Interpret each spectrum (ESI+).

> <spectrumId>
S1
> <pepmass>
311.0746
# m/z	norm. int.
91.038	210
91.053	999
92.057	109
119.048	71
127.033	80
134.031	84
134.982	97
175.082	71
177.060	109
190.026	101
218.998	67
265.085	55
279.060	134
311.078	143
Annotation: Ion C14H15O8+, likely [M+H]+ of C14H14O8; structure open. A better scan would help confirm this. It comes off at 98 s.
Peaks: m/z 311.078 C14H15O8+ (precursor); m/z 119.048 C8H7O+; m/z 91.053 C7H7+; m/z 91.038 C3H7O3+

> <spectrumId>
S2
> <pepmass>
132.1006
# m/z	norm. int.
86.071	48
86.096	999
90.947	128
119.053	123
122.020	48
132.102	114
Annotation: Ion formula probably C6H14NO2+. It comes off at 24 s.
Candidates for C6H13NO2 [M+H]+, with the chance of each: 0.19 Isoleucine, CCC(C)C(N)C(=O)O; 0.81 something else
Peaks: m/z 132.102 C6H14NO2+ (precursor); m/z 86.096 C5H12N+ (CH2O2 lost)

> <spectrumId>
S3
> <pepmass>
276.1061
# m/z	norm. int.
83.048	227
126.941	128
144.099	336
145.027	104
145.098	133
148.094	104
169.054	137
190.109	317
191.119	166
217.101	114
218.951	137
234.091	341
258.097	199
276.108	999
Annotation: Ion formula probably C11H18NO7+. A better scan would help confirm this. It comes off at 80 s.

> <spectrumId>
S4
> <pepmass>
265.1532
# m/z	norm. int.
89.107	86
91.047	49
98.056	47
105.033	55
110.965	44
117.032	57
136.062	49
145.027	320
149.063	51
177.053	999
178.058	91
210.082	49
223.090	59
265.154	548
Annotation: [M+H]+ of C14H20N2O3; best candidate, uncertain: Feruloylputrescine, COc1cc(C=CC(=O)NCCCCN)ccc1O. Likely class: Cinnamic acids and derivatives. A better scan would help confirm this. It comes off at 80 s.
Candidates for C14H20N2O3 [M+H]+, with the chance of each: 0.56 Feruloylputrescine, COc1cc(C=CC(=O)NCCCCN)ccc1O; 0.06 COc1ccc(C=CC(=O)NCCCCN)cc1O; 0.38 something else
Peaks: m/z 265.154 C14H21N2O3+ (precursor); m/z 177.053 C10H9O3+ (C4H12N2 lost); m/z 145.027 C9H5O2+; m/z 117.032 C8H5O+; m/z 105.033 C7H5O+; m/z 89.107 C4H13N2+

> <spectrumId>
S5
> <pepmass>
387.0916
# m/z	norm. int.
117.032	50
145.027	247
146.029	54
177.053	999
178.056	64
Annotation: [M+H]+ of C16H18O11; best candidate, uncertain: O-Feruloylgalactaric acid, COc1cc(C=CC(=O)OC(C(=O)O)C(O)C(O)C(O)C(=O)O)ccc1O. It comes off at 91 s.
Candidates for C16H18O11 [M+H]+, with the chance of each: 0.50 O-Feruloylgalactaric acid, COc1cc(C=CC(=O)OC(C(=O)O)C(O)C(O)C(O)C(=O)O)ccc1O; 0.50 something else
Peaks: m/z 177.053 C10H9O3+; m/z 145.027 C9H5O2+; m/z 117.032 C8H5O+

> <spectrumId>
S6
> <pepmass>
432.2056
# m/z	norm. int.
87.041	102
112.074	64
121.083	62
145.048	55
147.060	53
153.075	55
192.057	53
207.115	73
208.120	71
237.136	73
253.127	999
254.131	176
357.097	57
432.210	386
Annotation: Ion C16H34NO12+, likely [M+NH4]+ of C16H30O12; structure open. A better scan would help confirm this. It comes off at 80 s.
Peaks: m/z 432.210 C16H34NO12+ (precursor); m/z 253.127 C10H21O7+; m/z 153.075 C5H13O5+; m/z 145.048 C6H9O4+

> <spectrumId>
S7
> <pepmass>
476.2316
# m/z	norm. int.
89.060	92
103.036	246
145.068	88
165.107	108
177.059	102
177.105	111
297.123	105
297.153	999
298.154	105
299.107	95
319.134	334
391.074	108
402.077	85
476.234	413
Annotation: Ion formula probably C18H38NO13+. A better scan would help confirm this. It comes off at 87 s.

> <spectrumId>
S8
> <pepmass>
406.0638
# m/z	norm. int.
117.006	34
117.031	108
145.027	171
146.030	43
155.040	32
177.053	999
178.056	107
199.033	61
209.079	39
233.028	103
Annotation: Formula candidates: C14H17ClN3O9+ 0.12. It comes off at 87 s.

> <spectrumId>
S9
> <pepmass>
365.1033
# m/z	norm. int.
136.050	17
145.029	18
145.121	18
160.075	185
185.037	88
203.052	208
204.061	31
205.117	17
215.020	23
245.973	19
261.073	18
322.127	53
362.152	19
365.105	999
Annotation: Ion formula probably C12H22NaO11+. It comes off at 18 s.

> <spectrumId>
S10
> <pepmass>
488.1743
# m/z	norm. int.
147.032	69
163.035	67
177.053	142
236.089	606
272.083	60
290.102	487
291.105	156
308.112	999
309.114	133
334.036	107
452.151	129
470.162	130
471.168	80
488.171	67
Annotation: Ion formula probably C21H30NO12+. It comes off at 83 s.
Peaks: m/z 488.171 C21H30NO12+ (precursor); m/z 470.162 C21H28NO11+ (H2O lost); m/z 452.151 C21H26NO10+ (2 H2O lost); m/z 334.036 C11H12NO11+; m/z 308.112 C15H18NO6+; m/z 290.102 C15H16NO5+; m/z 236.089 C12H14NO4+; m/z 177.053 C10H9O3+

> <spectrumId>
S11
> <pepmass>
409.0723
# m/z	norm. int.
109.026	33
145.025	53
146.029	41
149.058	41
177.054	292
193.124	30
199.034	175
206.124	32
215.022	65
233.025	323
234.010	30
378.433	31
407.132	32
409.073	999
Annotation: [M+Na]+ of C16H18O11, probably O-Feruloylgalactaric acid, COc1cc(C=CC(=O)OC(C(=O)O)C(O)C(O)C(O)C(=O)O)ccc1O. A better scan would help confirm this. It comes off at 88 s.
Candidates for C16H18O11 [M+Na]+, with the chance of each: 0.80 O-Feruloylgalactaric acid, COc1cc(C=CC(=O)OC(C(=O)O)C(O)C(O)C(O)C(=O)O)ccc1O; 0.20 something else
Peaks: m/z 409.073 C16H18NaO11+ (precursor); m/z 177.054 C10H9O3+ feruloyl acylium; m/z 149.058 C9H9O2+ (piece *C=Cc1ccc(O)c(OC)c1); m/z 145.025 C7H6NaO2+

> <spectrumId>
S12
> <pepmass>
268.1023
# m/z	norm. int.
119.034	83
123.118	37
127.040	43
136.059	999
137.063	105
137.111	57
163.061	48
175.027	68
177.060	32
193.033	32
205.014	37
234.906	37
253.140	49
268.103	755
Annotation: [M+H]+ of C10H13N5O4, probably Adenosine, Nc1ncnc2c1ncn2C1OC(CO)C(O)C1O. It comes off at 31 s.
Candidates for C10H13N5O4 [M+H]+, with the chance of each: 0.74 Adenosine, Nc1ncnc2c1ncn2C1OC(CO)C(O)C1O; 0.26 something else
Peaks: m/z 268.103 C10H14N5O4+ (precursor); m/z 163.061 C7H7N4O+; m/z 136.059 C4H10NO4+; m/z 127.040 C6H7O3+

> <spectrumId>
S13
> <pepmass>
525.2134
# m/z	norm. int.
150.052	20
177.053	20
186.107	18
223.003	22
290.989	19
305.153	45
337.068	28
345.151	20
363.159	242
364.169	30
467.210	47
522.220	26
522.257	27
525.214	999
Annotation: Ion formula probably C20H38NaO14+. This ion alone may not settle the call. It comes off at 93 s.
Peaks: m/z 525.214 C20H38NaO14+ (precursor); m/z 363.159 C14H28NaO9+; m/z 345.151 C14H26NaO8+; m/z 305.153 C12H26NaO7+

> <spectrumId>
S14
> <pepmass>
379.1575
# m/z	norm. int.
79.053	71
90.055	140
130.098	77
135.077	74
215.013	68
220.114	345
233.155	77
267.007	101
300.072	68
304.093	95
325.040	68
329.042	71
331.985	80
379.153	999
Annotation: Ion formula C14H28NaO10+; adduct and structure open. This ion alone may not settle the call. It comes off at 72 s.

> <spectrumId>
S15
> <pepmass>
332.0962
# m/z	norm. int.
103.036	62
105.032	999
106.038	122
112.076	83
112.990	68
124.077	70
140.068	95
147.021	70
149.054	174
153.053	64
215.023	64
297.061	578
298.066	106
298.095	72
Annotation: Ion C13H18NO9+, likely [M+NH4]+ of C13H14O9; structure open. A better scan would help confirm this. It comes off at 96 s.
Candidates for C13H14O9 [M+NH4]+, with the chance of each: 0.45 2-benzoyloxy-3,4,5-trihydroxyhexanedioic acid, O=C(OC(C(=O)O)C(O)C(O)C(O)C(=O)O)c1ccccc1; 0.04 O=C(OC(C(O)C(=O)O)C(O)C(O)C(=O)O)c1ccccc1 (in silico); 0.51 something else
Peaks: m/z 297.061 C13H13O8+ (H2O + NH3 lost); m/z 153.053 C8H9O3+; m/z 105.032 C7H5O+

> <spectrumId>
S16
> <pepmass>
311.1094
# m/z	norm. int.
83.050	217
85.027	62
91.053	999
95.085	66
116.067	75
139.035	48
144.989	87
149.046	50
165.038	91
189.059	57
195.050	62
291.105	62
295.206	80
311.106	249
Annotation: No confident match or formula. It comes off at 82 s.

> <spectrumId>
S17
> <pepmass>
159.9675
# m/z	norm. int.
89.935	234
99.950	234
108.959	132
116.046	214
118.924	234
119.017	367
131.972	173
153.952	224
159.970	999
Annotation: Reads as inorganic or metal-containing ion. A better scan would help confirm this. It comes off at 23 s.

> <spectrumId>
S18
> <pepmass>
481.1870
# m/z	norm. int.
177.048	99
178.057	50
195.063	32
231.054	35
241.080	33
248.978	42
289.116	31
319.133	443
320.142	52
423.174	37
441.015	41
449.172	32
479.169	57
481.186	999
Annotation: Ion formula probably C18H34NaO13+. This ion alone may not settle the call. It comes off at 87 s.
Peaks: m/z 481.186 C18H34NaO13+ (precursor); m/z 319.133 C12H24NaO8+

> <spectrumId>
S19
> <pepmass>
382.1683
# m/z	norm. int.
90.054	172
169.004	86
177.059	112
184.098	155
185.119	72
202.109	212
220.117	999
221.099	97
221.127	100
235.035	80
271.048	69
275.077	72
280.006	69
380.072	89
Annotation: Tentatively CC(C)(COC1OC(CO)C(O)C(O)C1O)C(O)C(=O)NCCC(=O)O or a related isomer (C15H27NO10, [M+H]+). A better scan would help confirm this. It comes off at 74 s.
Candidates for C15H27NO10 [M+H]+, with the chance of each: 0.21 CC(C)(COC1OC(CO)C(O)C(O)C1O)C(O)C(=O)NCCC(=O)O; 0.79 something else
Peaks: m/z 221.099 C9H17O6+; m/z 220.117 C9H18NO5+; m/z 90.054 C3H8NO2+

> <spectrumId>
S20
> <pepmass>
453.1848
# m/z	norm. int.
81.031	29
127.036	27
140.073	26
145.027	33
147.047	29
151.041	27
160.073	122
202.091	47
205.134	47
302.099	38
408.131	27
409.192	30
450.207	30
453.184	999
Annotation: Ion C21H29N2O9+, likely [M+H]+ of C21H28N2O9; structure open. A better scan would help confirm this. It comes off at 77 s.
Peaks: m/z 453.184 C21H29N2O9+ (precursor); m/z 409.192 C20H29N2O7+ (CO2 lost); m/z 408.131 C19H22NO9+ (C2H7N lost); m/z 302.099 C16H16NO5+; m/z 205.134 C12H17N2O+; m/z 145.027 C9H5O2+

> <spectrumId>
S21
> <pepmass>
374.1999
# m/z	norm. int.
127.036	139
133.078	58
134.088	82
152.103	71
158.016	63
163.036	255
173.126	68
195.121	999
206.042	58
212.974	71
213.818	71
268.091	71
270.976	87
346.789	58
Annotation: Tentatively OCCOCCOCCOCCOC1OC(CO)C(O)C(O)C1O or a related isomer (C14H28O10, [M+NH4]+). Likely class: Organooxygen compounds. A better scan would help confirm this. It comes off at 71 s.
Candidates for C14H28O10 [M+NH4]+, with the chance of each: 0.59 OCCOCCOCCOCCOC1OC(CO)C(O)C(O)C1O; 0.41 something else
Peaks: m/z 195.121 C8H19O5+

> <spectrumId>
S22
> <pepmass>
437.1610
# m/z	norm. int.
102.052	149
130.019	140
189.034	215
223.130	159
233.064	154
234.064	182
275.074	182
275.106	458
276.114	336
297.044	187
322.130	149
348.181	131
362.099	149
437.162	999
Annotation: Ion formula C16H30NaO12+; adduct and structure open. This ion alone may not settle the call. It comes off at 81 s.

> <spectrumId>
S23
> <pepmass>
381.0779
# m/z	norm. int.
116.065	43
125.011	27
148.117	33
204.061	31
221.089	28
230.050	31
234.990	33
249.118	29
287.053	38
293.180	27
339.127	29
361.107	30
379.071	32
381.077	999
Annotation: Ion formula probably C12H22KO11+. This ion alone may not settle the call. It comes off at 18 s.

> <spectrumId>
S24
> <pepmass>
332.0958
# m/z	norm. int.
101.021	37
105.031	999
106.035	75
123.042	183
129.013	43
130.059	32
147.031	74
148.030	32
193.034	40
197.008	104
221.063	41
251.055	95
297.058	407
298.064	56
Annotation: Ion formula C13H18NO9+; adduct and structure open. A better scan would help confirm this. Some main peaks are unassigned, so the spectrum may be mixed. It comes off at 69 s.

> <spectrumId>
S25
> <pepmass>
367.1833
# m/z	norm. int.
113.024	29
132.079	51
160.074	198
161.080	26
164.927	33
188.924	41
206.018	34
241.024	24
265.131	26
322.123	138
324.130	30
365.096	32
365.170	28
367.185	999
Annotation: Ion C18H27N2O6+, likely [M+H]+ of C18H26N2O6; structure open. A better scan would help confirm this. It comes off at 41 s.
Candidates for C18H26N2O6 [M+H]+, with the chance of each: 0.48 CN(C)CCc1c[nH]c2ccc(OC3OC(CO)C(O)C(O)C3O)cc12; 0.17 CN(C)CCc1c[nH]c2cc(OC3OC(CO)C(O)C(O)C3O)ccc12; 0.35 something else
Peaks: m/z 367.185 C18H27N2O6+ (precursor); m/z 265.131 C17H17N2O+; m/z 161.080 C7H13O4+; m/z 160.074 C10H10NO+; m/z 132.079 C9H10N+; m/z 113.024 C5H5O3+

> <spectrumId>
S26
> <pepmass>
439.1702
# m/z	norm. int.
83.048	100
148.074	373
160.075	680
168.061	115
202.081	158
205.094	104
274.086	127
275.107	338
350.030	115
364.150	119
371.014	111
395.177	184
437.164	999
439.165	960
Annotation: Ion C20H27N2O9+, likely [M+H]+ of C20H26N2O9; structure open. A better scan would help confirm this. It comes off at 76 s.
Candidates for C20H26N2O9 [M+H]+, with the chance of each: 0.16 CNCCc1c[nH]c2ccc(OC3OC(COC(=O)CC(=O)O)C(O)C(O)C3O)cc12 (in silico); 0.84 something else
Peaks: m/z 439.165 C20H27N2O9+ (precursor); m/z 395.177 C19H27N2O7+ (CO2 lost); m/z 274.086 C18H12NO2+; m/z 160.075 C10H10NO+; m/z 148.074 C9H10NO+; m/z 83.048 C5H7O+

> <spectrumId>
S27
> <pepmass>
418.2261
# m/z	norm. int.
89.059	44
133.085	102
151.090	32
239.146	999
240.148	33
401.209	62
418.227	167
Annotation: Ion C16H36NO11+, likely [M+NH4]+ of C16H32O11; structure open. Likely class: Organooxygen compounds. A better scan would help confirm this. It comes off at 79 s.
Candidates for C16H32O11 [M+NH4]+, with the chance of each: 0.18 OCCOCCOCCOCCOCCOC1OC(CO)C(O)C(O)C1O (in silico); 0.82 something else
Peaks: m/z 418.227 C16H36NO11+ (precursor); m/z 239.146 C10H23O6+; m/z 133.085 C6H13O3+; m/z 89.059 C4H9O2+

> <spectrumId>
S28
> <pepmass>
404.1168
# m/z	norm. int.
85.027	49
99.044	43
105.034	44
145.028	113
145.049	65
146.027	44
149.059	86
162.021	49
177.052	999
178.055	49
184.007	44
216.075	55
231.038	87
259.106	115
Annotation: Ion formula probably C16H22NO11+. This ion alone may not settle the call. Some main peaks are unassigned, so the spectrum may be mixed. It comes off at 94 s.

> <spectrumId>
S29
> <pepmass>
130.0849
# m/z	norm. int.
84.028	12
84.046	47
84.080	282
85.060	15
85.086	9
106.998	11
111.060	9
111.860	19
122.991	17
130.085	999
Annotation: Ion C6H12NO2+, likely [M+H]+ of C6H11NO2; structure open. A better scan would help confirm this. It comes off at 17 s.
Candidates for C6H11NO2 [M+H]+, with the chance of each: 0.08 cycloleucine, NC1(C(=O)O)CCCC1; 0.04 Pipecolic acid, O=C(O)C1CCCCN1; 0.88 something else
Peaks: m/z 130.085 C6H12NO2+ (precursor); m/z 84.080 C5H10N+ (CH2O2 lost)

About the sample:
Organism: Citrus sinensis
Acquired on: maXis 4G
Sample metadata: material: leaf; extract: ethanol (100%)
Title: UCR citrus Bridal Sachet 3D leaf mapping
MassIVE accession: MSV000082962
